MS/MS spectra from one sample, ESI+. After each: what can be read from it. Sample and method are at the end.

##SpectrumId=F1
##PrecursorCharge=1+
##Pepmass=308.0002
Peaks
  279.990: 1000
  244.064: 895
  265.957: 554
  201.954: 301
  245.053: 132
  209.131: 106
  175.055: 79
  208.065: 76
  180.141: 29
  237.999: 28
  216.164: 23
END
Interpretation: Reads as inorganic or metal-containing ion. This scan alone may not settle the call. Estimated probability 0.78. Observed at 55.8 min. Energy setting: 35.

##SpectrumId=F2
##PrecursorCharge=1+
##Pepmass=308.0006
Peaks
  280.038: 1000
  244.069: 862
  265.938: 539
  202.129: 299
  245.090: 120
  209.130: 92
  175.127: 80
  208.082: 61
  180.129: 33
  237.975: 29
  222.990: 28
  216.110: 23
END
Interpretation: Reads as inorganic or metal-containing ion. This scan alone may not settle the call. Estimated probability 0.78. Observed at 55.9 min. Energy setting: 35.

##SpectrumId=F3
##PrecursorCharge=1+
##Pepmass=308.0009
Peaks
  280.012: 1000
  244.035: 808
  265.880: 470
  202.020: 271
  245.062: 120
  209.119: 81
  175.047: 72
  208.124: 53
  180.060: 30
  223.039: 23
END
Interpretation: Reads as inorganic or metal-containing ion. This scan alone may not settle the call. Estimated probability 0.78. Observed at 56.1 min. Energy setting: 35.

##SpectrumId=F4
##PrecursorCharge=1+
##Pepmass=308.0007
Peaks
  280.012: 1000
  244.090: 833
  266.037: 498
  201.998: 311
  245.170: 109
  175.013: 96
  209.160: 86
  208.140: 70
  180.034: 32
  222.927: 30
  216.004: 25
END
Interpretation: Reads as inorganic or metal-containing ion. This scan alone may not settle the call. Estimated probability 0.78. Observed at 55.9 min. Energy setting: 35.

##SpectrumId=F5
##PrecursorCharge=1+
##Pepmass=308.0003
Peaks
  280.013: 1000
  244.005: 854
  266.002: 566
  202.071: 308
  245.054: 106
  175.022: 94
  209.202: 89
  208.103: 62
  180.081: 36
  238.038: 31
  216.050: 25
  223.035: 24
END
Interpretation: Reads as inorganic or metal-containing ion. This scan alone may not settle the call. Estimated probability 0.78. Observed at 55.9 min. Energy setting: 35.

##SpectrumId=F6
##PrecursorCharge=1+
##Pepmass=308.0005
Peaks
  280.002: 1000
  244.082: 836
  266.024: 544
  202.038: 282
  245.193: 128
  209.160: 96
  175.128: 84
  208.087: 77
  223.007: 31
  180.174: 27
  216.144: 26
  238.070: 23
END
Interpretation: Reads as inorganic or metal-containing ion. This scan alone may not settle the call. Estimated probability 0.78. Observed at 55.8 min. Energy setting: 35.

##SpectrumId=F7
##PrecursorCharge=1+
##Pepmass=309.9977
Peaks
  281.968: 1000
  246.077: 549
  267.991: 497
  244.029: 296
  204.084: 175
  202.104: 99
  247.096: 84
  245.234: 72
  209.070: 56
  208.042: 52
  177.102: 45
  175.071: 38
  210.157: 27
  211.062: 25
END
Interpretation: Reads as inorganic or metal-containing ion. This scan alone may not settle the call. Estimated probability 0.78. Observed at 56.2 min. Energy setting: 35.

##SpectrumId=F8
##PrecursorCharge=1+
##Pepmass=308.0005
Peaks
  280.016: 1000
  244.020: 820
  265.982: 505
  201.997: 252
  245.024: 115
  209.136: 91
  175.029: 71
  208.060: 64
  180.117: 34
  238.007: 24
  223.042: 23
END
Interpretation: Reads as inorganic or metal-containing ion. This scan alone may not settle the call. Estimated probability 0.78. Observed at 56.0 min. Energy setting: 35.

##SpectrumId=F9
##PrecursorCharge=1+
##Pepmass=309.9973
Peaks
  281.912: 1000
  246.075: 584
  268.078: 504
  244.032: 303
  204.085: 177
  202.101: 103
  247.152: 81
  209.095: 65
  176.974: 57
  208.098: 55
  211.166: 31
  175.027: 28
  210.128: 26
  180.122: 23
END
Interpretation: Reads as inorganic or metal-containing ion. This scan alone may not settle the call. Estimated probability 0.78. Observed at 56.1 min. Energy setting: 35.

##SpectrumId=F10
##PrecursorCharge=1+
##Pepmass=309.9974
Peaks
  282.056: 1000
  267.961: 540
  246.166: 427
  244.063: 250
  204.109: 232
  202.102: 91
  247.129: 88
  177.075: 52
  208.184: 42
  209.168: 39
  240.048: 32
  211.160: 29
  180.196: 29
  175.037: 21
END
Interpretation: Reads as inorganic or metal-containing ion. This scan alone may not settle the call. Estimated probability 0.78. Observed at 55.8 min. Energy setting: 35.

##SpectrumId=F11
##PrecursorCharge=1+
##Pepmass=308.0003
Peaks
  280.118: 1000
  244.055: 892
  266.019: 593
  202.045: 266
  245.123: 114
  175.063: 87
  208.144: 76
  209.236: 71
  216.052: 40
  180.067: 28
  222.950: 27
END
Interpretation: Reads as inorganic or metal-containing ion. This scan alone may not settle the call. Estimated probability 0.78. Observed at 56.0 min. Energy setting: 35.

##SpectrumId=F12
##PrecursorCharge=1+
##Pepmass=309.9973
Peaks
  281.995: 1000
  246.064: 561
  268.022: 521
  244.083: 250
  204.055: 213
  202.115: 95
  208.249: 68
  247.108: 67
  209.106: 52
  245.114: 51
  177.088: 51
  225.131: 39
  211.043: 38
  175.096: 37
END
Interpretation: Reads as inorganic or metal-containing ion. This scan alone may not settle the call. Estimated probability 0.78. Observed at 55.8 min. Energy setting: 35.

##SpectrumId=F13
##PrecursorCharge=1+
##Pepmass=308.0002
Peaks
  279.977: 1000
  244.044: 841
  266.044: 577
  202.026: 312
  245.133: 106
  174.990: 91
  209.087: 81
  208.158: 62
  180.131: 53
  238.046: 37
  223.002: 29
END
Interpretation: Reads as inorganic or metal-containing ion. This scan alone may not settle the call. Estimated probability 0.78. Observed at 56.1 min. Energy setting: 35.

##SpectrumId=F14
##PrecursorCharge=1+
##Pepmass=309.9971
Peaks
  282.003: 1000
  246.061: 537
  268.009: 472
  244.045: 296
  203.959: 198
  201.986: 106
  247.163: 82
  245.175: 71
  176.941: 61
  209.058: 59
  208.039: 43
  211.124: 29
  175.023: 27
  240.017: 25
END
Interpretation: Reads as inorganic or metal-containing ion. This scan alone may not settle the call. Estimated probability 0.78. Observed at 55.7 min. Energy setting: 35.

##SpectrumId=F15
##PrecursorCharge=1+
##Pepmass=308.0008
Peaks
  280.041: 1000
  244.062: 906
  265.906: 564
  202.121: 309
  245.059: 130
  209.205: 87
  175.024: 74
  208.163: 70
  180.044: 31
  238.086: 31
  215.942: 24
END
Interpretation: Reads as inorganic or metal-containing ion. This scan alone may not settle the call. Estimated probability 0.78. Observed at 56.1 min. Energy setting: 35.

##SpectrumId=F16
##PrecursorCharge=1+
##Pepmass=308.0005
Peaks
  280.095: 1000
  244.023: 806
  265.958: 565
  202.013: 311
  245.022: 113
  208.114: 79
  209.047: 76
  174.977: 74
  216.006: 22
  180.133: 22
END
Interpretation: Reads as inorganic or metal-containing ion. This scan alone may not settle the call. Estimated probability 0.78. Observed at 55.8 min. Energy setting: 35.

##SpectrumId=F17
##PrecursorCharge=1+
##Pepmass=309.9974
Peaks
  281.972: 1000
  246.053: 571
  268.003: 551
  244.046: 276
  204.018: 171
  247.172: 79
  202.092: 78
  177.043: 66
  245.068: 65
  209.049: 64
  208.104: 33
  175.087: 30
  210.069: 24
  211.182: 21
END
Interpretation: Reads as inorganic or metal-containing ion. This scan alone may not settle the call. Estimated probability 0.78. Observed at 55.8 min. Energy setting: 35.

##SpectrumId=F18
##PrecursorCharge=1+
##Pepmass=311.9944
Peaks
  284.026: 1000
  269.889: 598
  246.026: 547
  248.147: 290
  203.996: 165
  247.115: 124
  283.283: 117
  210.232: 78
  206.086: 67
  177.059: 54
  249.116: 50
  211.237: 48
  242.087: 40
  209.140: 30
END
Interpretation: Reads as inorganic or metal-containing ion. This scan alone may not settle the call. Estimated probability 0.78. Observed at 56.0 min. Energy setting: 35.

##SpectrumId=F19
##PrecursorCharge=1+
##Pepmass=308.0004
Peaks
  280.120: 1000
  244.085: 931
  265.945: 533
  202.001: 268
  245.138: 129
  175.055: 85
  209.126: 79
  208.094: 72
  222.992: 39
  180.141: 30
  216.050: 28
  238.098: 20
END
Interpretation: Reads as inorganic or metal-containing ion. This scan alone may not settle the call. Estimated probability 0.78. Observed at 55.8 min. Energy setting: 35.

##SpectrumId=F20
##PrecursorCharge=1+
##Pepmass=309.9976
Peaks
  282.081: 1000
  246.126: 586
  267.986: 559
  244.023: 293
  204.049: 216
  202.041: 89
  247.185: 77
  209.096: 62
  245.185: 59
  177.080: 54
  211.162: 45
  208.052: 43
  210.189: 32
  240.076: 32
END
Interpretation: Reads as inorganic or metal-containing ion. This scan alone may not settle the call. Estimated probability 0.78. Observed at 56.1 min. Energy setting: 35.

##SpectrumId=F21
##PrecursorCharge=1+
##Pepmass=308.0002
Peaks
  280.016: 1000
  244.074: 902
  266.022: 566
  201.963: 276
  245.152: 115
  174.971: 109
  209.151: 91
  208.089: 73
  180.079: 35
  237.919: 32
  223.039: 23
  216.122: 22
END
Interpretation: Reads as inorganic or metal-containing ion. This scan alone may not settle the call. Estimated probability 0.78. Observed at 55.7 min. Energy setting: 35.

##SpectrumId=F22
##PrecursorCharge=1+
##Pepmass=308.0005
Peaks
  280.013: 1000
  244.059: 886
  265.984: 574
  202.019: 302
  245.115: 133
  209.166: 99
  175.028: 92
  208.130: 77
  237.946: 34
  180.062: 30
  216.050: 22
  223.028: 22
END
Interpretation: Reads as inorganic or metal-containing ion. This scan alone may not settle the call. Estimated probability 0.78. Observed at 56.0 min. Energy setting: 35.

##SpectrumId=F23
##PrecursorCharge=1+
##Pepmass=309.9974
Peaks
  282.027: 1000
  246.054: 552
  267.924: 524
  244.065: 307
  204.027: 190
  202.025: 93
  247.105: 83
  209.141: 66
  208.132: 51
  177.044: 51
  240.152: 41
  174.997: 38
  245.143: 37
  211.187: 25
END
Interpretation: Reads as inorganic or metal-containing ion. This scan alone may not settle the call. Estimated probability 0.78. Observed at 55.7 min. Energy setting: 35.

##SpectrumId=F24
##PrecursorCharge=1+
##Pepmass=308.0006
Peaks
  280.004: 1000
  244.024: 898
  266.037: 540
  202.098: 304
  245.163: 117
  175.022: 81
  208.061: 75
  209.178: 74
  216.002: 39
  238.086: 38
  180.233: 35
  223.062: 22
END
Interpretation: Reads as inorganic or metal-containing ion. This scan alone may not settle the call. Estimated probability 0.78. Observed at 55.9 min. Energy setting: 35.

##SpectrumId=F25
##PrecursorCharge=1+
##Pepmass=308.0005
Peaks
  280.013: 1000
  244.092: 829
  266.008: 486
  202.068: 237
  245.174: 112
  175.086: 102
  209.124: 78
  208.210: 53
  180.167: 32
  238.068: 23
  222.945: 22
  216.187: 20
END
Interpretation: Reads as inorganic or metal-containing ion. This scan alone may not settle the call. Estimated probability 0.78. Observed at 56.0 min. Energy setting: 35.

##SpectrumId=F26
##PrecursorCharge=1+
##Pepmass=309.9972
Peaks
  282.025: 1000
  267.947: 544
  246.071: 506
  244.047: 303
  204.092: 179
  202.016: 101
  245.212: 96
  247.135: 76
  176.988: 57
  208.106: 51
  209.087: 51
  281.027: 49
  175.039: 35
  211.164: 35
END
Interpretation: Reads as inorganic or metal-containing ion. This scan alone may not settle the call. Estimated probability 0.78. Observed at 56.1 min. Energy setting: 35.

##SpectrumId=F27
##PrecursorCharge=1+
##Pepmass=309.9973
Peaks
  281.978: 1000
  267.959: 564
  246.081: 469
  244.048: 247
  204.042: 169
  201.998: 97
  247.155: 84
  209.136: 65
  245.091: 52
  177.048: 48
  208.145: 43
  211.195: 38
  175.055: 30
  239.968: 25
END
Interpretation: Reads as inorganic or metal-containing ion. This scan alone may not settle the call. Estimated probability 0.78. Observed at 55.8 min. Energy setting: 35.

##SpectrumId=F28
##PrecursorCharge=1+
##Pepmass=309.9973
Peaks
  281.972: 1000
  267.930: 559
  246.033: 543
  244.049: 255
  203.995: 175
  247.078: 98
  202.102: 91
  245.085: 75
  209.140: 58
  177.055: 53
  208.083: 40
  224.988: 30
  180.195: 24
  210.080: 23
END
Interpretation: Reads as inorganic or metal-containing ion. This scan alone may not settle the call. Estimated probability 0.78. Observed at 56.0 min. Energy setting: 35.

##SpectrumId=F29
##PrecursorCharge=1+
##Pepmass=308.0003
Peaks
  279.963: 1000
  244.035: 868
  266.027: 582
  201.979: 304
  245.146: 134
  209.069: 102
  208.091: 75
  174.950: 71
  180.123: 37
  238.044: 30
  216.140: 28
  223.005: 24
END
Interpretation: Reads as inorganic or metal-containing ion. This scan alone may not settle the call. Estimated probability 0.78. Observed at 56.1 min. Energy setting: 35.

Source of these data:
Species named by the depositors: Brassica oleracea var. capitata
Instrument: LTQ-FT (Thermo Fisher Scientific)
Run details: organism: Brassica oleracea var. capitata; cultivar: T-767; tissue: leaf
Dataset: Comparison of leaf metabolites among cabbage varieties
